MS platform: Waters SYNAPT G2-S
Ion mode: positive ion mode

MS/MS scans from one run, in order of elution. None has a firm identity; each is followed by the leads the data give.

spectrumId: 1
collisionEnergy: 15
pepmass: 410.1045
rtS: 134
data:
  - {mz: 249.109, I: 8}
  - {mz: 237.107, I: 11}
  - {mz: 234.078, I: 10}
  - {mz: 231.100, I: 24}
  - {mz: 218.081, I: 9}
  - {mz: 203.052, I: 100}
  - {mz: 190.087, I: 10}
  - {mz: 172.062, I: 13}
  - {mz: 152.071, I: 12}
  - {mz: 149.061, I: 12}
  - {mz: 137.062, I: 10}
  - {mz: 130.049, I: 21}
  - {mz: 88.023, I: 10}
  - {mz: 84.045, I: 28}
Formula candidates: C13H20N3O12+ (92% of fragment height); C14H24N3O7S2+ (100% of fragment height); C17H20N3O7S+ (96% of fragment height). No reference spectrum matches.

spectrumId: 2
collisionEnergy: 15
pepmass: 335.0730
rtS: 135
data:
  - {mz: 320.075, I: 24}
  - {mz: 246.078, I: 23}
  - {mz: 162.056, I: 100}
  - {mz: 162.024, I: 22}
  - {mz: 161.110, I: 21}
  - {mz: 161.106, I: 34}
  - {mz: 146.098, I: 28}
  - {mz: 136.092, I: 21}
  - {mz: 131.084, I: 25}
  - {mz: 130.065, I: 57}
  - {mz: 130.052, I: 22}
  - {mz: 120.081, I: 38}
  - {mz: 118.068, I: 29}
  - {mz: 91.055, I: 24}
Small ions: 146.098 C10H12N+, 120.081 C8H10N+, 91.055 C7H7+. Often a marker: 120.081 (phenylalanine immonium), 91.055 (benzyl or tropylium); isomers are possible. Formula candidates: C12H19N2O5S2+ (82% of fragment height). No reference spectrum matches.

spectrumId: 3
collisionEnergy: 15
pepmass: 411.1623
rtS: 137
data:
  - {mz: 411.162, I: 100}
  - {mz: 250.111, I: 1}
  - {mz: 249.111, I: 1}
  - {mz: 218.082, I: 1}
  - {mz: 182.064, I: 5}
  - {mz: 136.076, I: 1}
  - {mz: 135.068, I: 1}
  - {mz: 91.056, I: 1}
Ion formula probably C18H28NaO9+. Another ion of the same compound would help confirm this.

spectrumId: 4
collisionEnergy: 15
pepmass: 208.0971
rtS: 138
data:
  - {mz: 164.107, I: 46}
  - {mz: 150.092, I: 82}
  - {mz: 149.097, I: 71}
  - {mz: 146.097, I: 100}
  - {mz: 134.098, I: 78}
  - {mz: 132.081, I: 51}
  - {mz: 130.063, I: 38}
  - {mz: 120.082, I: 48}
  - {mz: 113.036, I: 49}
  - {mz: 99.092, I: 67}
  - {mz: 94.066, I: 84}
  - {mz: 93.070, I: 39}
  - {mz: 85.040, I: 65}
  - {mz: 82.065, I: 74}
[M+H]+ of C11H13NO3, probably Toloxatone, Cc1cccc(N2CC(CO)OC2=O)c1.
Peaks: 164.107 C10H14NO+ loss of CO2; 150.092 C9H12NO+ loss of C2H2O2; 149.097 C10H13O+ loss of CHNO2; 146.097 C10H12N+ loss of CH2O3; 134.098 C9H12N+ loss of C2H2O3; 132.081 C9H10N+ loss of C2H4O3; 120.082 C8H10N+ loss of C3H4O3; 94.066 C6H8N+; 93.070 C7H9+ (*c1cccc(C)c1); 82.065 C5H8N+
Candidates for C11H13NO3 [M+H]+, with the chance of each: Toloxatone, Cc1cccc(N2CC(CO)OC2=O)c1: 78%; other: 22%

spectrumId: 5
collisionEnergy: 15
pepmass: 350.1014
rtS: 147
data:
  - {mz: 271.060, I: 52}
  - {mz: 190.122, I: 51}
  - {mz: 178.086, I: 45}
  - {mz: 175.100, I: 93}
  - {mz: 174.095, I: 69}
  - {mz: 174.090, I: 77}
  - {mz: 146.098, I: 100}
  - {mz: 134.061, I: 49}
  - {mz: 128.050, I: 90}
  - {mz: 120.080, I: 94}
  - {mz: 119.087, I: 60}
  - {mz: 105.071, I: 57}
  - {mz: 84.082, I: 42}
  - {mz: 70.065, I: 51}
Small ions: 146.098 C10H12N+, 119.087 C9H11+, 105.071 C8H9+, 84.082 C5H10N+, 70.065 C4H8N+. Often a marker: 84.082 (lysine or pipecolate immonium), 70.065 (proline immonium); isomers are possible. Formula candidates: C12H20N3O7S+ (92% of fragment height). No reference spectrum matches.

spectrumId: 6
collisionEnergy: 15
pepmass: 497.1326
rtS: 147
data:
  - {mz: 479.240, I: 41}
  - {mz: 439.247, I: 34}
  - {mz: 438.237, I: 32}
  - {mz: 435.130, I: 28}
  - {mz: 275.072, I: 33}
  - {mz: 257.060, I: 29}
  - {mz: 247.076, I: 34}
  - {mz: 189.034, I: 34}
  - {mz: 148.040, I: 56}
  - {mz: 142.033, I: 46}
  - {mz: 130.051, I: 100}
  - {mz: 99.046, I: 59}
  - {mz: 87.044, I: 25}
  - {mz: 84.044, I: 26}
Small ions: 130.051 C5H8NO3+, 99.046 C5H7O2+, 87.044 C4H7O2+. No confident formula. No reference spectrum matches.

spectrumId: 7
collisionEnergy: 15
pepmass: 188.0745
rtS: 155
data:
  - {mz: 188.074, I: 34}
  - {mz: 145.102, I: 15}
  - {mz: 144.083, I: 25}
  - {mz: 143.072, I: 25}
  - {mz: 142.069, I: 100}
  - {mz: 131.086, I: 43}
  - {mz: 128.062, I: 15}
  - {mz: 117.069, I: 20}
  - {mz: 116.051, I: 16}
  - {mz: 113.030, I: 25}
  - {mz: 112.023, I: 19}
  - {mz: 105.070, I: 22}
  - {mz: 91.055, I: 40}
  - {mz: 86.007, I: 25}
C8H14NO2S+; most likely C8H13NO2S as [M+H]+. No structure assigned. Class: Carboxylic acids and derivatives. A better scan would help confirm this.
Peaks: 188.074 precursor; 142.069 C7H12NS+ loss of CH2O2; 116.051 C8H6N+ loss of H8O2S; 112.023 C5H6NS+ loss of C3H8O2; 105.070 C8H9+ loss of H5NO2S; 91.055 C7H7+ loss of CH7NO2S; 86.007 C3H4NS+
Candidates for C8H13NO2S [M+H]+, with the chance of each: 2-butan-2-yl-4,5-dihydro-1,3-thiazole-4-carboxylic acid, CCC(C)C1=NC(C(=O)O)CS1: 40%; CCCCC1=NC(C(=O)O)CS1 (in silico): 5%; CCC1(C)C=NC(C(=O)O)CS1 (in silico): 3%; other: 52%

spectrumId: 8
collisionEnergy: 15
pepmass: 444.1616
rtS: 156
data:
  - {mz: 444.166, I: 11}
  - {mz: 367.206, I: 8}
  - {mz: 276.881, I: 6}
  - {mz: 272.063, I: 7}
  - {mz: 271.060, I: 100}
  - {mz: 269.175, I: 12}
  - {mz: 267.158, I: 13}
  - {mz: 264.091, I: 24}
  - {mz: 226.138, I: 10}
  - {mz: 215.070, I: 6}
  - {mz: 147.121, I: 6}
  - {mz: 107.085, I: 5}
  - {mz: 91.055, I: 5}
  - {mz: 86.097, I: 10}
Small ions: 91.055 C7H7+, 86.097 C5H12N+. Formula candidates: C18H26N3O10+ (80% of fragment height); C19H30N3O5S2+ (84% of fragment height). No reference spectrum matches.

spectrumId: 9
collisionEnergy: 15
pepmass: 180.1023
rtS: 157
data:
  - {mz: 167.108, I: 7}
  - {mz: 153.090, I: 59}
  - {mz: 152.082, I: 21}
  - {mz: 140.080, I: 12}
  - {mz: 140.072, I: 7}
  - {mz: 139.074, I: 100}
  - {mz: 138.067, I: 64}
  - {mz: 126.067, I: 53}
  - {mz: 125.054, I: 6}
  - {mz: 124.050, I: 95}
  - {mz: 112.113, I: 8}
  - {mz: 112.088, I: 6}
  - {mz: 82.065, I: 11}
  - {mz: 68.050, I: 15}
Small ions: 140.072 C7H10NO2+, 112.113 C7H14N+, 68.050 C4H6N+. No confident formula. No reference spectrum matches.

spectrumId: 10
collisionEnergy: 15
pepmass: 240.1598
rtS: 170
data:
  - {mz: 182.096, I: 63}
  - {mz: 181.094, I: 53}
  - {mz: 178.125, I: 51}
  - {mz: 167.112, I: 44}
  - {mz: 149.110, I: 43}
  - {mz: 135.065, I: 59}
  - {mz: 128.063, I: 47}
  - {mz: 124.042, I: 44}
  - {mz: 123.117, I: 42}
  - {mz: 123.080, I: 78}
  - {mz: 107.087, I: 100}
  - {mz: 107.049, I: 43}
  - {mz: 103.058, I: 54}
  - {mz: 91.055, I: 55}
Ion formula probably C13H22NO3+.

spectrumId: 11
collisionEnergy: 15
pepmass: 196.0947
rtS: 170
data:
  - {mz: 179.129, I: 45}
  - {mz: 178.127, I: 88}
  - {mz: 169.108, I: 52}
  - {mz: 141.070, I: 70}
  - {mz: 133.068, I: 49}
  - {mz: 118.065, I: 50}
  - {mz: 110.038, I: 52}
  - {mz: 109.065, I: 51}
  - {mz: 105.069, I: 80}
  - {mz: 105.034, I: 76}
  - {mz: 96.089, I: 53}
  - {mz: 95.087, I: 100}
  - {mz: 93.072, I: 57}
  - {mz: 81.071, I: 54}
Small ions: 95.087 C7H11+, 81.071 C6H9+. No confident formula. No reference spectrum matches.

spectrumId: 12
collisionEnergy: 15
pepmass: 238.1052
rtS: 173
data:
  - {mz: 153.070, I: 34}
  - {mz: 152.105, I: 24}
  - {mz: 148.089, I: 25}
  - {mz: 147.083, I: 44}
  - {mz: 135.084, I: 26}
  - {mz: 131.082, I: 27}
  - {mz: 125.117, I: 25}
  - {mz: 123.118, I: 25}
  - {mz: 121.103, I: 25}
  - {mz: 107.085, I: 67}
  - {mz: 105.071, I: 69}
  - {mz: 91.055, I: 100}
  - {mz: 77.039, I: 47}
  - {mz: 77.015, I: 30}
Neutral losses: C3H2O3 to 152.105. No confident formula. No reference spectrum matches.

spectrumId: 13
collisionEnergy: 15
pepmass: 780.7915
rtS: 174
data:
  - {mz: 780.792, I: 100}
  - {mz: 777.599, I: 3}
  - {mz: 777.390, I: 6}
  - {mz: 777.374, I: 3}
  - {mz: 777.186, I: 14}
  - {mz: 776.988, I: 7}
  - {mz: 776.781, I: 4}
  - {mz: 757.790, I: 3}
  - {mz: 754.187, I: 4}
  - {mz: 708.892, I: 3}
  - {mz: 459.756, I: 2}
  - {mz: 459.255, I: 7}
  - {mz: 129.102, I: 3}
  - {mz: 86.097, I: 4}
Small ions: 86.097 C5H12N+. Often a marker: 86.097 (leucine or isoleucine immonium); isomers are possible. No confident formula. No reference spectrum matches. The spectrum may be mixed.

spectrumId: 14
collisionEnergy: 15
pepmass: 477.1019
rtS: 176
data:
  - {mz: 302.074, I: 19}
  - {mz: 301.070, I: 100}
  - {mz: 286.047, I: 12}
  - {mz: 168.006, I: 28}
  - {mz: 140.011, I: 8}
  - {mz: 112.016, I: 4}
Tentatively Chrysoeriol glucuronide, COc1cc(-c2cc(=O)c3c(O)cc(OC4OC(C(=O)O)C(O)C(O)C4O)cc3o2)ccc1O or a related isomer (C22H20O12, [M+H]+). Class: Flavonoids.
Peaks: 301.070 C16H13O6+
Candidates for C22H20O12 [M+H]+, with the chance of each: Chrysoeriol glucuronide, COc1cc(-c2cc(=O)c3c(O)cc(OC4OC(C(=O)O)C(O)C(O)C4O)cc3o2)ccc1O: 26%; Diosmetin 7-glucuronide, COc1ccc(-c2cc(=O)c3c(O)cc(OC4OC(C(=O)O)C(O)C(O)C4O)cc3o2)cc1O: 17%; other: 57%

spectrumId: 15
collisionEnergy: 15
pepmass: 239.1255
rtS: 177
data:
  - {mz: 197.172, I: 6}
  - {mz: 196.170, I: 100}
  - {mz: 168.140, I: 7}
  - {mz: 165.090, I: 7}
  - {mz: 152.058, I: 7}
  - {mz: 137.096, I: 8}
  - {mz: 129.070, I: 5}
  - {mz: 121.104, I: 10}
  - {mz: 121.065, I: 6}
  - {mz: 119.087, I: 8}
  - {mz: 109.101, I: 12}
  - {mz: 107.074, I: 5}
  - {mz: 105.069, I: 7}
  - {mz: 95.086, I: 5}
Small ions: 95.086 C7H11+. No confident formula. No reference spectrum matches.

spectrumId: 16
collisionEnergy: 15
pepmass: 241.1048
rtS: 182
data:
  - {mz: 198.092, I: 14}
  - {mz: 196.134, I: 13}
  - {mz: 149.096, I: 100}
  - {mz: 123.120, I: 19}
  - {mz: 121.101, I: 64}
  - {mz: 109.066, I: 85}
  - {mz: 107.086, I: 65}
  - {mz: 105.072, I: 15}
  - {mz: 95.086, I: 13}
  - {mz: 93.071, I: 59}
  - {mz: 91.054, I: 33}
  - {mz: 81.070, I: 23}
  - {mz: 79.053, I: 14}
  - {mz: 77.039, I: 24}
Neutral losses: C6H10O5 to 79.053. Small ions: 95.086 C7H11+, 81.070 C6H9+, 77.039 C6H5+. No confident formula. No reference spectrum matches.

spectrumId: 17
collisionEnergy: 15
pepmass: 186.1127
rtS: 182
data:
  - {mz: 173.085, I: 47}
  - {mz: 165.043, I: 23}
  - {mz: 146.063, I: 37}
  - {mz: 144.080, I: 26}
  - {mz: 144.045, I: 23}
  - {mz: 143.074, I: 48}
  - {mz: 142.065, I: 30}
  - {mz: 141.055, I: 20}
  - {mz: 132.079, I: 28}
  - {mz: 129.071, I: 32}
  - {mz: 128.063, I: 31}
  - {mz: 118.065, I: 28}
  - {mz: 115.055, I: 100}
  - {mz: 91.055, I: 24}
Ion formula probably C9H16NO3+. Some main peaks are unassigned, so the spectrum may be mixed.

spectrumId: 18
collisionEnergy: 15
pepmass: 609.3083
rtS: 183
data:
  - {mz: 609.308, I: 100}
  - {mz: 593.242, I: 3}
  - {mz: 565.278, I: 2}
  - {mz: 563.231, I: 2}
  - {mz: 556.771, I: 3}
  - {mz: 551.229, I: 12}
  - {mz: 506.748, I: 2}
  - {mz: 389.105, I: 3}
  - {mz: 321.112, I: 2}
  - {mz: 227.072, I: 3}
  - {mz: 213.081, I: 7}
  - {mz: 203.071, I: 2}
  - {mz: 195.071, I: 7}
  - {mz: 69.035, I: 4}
Small ions: 69.035 C4H5O+. No confident formula. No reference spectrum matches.

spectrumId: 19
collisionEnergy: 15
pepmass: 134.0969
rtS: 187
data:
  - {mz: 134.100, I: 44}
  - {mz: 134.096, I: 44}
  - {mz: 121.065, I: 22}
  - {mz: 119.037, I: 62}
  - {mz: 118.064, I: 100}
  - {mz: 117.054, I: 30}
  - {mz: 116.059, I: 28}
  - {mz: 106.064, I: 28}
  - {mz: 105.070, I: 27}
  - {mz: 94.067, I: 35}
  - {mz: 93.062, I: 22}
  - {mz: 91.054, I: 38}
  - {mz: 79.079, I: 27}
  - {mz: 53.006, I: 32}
The ion is C9H12N+. May be an in-source fragment. Some main peaks are unassigned, so the spectrum may be mixed.

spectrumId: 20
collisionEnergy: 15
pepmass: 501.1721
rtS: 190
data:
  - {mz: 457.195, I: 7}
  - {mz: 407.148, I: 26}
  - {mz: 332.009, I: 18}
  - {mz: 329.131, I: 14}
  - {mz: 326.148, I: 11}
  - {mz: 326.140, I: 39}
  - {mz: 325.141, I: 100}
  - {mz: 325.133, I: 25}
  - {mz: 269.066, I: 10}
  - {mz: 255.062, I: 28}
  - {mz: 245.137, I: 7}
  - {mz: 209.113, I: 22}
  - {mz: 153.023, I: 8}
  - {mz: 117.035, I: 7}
Neutral losses: C6H8O6 to 325.141. No confident formula. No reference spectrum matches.

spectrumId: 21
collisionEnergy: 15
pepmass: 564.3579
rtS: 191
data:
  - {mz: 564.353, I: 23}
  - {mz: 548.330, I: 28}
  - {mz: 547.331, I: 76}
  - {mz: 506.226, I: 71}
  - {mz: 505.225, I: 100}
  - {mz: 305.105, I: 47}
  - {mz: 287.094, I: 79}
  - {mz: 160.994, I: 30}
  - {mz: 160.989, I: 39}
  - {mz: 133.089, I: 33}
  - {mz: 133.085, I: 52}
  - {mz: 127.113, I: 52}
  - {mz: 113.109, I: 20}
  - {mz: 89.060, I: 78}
Ion formula probably C24H54NO13+.

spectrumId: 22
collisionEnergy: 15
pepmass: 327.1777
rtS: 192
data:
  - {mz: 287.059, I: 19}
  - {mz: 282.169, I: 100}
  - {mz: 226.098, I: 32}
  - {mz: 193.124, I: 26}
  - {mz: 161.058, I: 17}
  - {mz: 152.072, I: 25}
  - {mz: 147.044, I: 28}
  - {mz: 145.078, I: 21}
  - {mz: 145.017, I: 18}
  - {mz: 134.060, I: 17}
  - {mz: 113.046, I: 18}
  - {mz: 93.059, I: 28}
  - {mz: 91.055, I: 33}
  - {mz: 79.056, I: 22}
Small ions: 91.055 C7H7+, 79.056 C6H7+. Often a marker: 91.055 (benzyl or tropylium); isomers are possible. No confident formula. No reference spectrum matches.

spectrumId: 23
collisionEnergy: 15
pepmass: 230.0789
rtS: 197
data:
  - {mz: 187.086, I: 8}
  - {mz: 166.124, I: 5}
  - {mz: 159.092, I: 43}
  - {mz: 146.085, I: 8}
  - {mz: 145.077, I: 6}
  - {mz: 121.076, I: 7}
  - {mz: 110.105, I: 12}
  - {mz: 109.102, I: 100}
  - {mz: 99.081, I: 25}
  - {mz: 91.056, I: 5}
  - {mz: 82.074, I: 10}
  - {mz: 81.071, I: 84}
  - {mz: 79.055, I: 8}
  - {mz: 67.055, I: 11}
Small ions: 81.071 C6H9+, 79.055 C6H7+, 67.055 C5H7+. No confident formula. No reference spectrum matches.

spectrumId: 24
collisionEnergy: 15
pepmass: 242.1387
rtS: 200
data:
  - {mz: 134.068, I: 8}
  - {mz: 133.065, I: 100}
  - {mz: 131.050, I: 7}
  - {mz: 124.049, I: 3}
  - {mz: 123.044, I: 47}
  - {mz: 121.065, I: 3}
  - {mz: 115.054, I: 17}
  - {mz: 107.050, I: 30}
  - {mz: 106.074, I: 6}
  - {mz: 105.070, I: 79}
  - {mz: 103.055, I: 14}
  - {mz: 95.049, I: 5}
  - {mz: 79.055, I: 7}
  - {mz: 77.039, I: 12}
C12H20NO4+; most likely C12H16O4 as [M+NH4]+. No structure assigned.
Peaks: 133.065 C9H9O+; 131.050 C9H7O+; 123.044 C7H7O2+; 115.054 C9H7+; 107.050 C7H7O+; 105.070 C8H9+; 103.055 C8H7+; 95.049 C6H7O+; 79.055 C6H7+; 77.039 C6H5+

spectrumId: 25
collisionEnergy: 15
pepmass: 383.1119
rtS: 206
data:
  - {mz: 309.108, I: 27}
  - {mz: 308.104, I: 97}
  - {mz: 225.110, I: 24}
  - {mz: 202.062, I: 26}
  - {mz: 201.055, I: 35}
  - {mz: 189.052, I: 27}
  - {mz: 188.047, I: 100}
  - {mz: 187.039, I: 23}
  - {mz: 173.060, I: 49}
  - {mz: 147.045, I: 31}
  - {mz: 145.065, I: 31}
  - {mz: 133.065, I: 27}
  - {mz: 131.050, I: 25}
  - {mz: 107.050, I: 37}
C21H19O7+; most likely C21H18O7 as [M+H]+. No structure assigned.
Peaks: 201.055 C12H9O3+; 187.039 C11H7O3+; 173.060 C11H9O2+; 147.045 C9H7O2+; 145.065 C10H9O+; 133.065 C9H9O+; 131.050 C9H7O+; 107.050 C7H7O+

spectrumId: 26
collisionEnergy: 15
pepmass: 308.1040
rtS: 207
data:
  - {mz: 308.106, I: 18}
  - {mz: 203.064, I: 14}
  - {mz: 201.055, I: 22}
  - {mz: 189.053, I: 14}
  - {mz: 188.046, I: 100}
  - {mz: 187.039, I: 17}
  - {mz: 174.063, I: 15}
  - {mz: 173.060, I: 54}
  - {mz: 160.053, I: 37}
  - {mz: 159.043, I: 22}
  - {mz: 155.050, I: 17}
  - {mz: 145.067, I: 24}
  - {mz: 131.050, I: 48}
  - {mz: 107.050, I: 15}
Formula candidates: C17H14N3O3+ (92% of fragment height). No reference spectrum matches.

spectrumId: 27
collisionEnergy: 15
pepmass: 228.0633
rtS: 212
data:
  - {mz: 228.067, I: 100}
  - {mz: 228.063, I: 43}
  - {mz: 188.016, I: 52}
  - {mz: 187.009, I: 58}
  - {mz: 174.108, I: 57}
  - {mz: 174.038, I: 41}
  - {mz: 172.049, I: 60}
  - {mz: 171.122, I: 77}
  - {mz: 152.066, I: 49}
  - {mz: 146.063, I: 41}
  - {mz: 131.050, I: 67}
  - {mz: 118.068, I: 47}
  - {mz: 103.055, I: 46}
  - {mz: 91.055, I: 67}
Small ions: 103.055 C8H7+, 91.055 C7H7+. Often a marker: 91.055 (benzyl or tropylium); isomers are possible. No confident formula. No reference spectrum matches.

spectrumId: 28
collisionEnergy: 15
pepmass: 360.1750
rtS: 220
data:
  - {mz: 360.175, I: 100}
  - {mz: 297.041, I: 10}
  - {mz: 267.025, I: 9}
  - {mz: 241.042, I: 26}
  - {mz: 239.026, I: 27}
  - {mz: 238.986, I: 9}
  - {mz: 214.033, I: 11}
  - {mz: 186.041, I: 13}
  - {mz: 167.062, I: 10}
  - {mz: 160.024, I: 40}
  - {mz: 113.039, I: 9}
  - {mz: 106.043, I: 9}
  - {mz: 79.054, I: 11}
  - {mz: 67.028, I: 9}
Small ions: 113.039 C9H5+, 67.028 C3H3N2+. No confident formula. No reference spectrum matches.

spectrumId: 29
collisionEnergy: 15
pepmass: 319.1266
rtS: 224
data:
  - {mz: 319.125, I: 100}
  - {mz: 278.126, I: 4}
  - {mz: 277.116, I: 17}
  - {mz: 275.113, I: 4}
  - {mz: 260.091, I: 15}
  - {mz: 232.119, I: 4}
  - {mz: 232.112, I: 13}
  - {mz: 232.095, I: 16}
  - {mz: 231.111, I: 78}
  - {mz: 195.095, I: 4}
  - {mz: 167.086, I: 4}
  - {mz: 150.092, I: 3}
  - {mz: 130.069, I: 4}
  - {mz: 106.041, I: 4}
Ion formula probably C14H20N2NaO5+. Another ion of the same compound would help confirm this.
Peaks: 319.125 precursor; 277.116 C12H18N2NaO4+ loss of C2H2O; 232.119 C10H18NO5+ loss of C4H2NNa; 232.095 C11H15NNaO3+ loss of C3H5NO2; 231.111 C11H16N2NaO2+ loss of C3H4O3; 167.086 C13H11+; 150.092 C9H12NO+
